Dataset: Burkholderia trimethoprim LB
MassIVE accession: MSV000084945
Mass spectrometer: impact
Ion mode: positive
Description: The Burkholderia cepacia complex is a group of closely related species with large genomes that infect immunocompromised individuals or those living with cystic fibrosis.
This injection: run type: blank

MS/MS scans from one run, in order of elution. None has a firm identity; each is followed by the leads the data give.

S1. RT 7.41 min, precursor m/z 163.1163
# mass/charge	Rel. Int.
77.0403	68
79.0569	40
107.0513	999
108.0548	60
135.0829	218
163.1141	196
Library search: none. Formula candidates: C8H19OS+, score 0.16.

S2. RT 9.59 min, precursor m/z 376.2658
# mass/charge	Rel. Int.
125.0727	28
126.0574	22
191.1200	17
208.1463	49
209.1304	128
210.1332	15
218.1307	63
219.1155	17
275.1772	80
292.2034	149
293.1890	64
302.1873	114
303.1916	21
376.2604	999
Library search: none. Formula candidates: C26H34NO+, score 0.27.

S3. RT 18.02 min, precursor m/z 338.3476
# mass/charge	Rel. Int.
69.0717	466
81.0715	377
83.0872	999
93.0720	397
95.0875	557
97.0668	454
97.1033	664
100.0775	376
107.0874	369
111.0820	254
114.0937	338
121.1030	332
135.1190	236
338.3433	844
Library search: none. Formula: undetermined.

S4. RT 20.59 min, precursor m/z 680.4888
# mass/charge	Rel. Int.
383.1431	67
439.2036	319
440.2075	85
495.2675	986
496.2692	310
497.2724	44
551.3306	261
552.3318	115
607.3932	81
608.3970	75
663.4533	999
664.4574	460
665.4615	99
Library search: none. Formula candidates: C35H71NO9P+, score 0.13.

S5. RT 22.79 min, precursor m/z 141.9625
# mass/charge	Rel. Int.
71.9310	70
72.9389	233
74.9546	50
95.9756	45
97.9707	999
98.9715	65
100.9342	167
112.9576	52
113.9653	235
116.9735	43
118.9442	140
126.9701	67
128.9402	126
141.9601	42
Reads as inorganic or metal-containing ion.

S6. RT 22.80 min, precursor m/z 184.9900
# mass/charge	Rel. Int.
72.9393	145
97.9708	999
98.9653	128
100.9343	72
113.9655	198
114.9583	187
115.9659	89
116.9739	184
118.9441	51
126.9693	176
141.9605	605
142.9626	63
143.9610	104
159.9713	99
Reads as inorganic or metal-containing ion.

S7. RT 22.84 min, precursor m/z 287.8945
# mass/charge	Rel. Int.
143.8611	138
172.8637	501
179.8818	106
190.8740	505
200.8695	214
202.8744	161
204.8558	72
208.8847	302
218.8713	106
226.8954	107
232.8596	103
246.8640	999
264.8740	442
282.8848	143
Reads as inorganic or metal-containing ion.

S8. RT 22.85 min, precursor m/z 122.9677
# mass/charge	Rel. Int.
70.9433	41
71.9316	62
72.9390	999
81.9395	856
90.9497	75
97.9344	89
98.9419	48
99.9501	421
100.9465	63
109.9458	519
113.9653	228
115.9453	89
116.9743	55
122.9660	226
Reads as inorganic or metal-containing ion.

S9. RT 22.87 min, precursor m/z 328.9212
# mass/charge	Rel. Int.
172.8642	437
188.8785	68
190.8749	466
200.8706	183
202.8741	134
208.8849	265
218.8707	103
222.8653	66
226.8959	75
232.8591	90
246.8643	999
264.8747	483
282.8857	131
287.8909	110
Reads as inorganic or metal-containing ion.
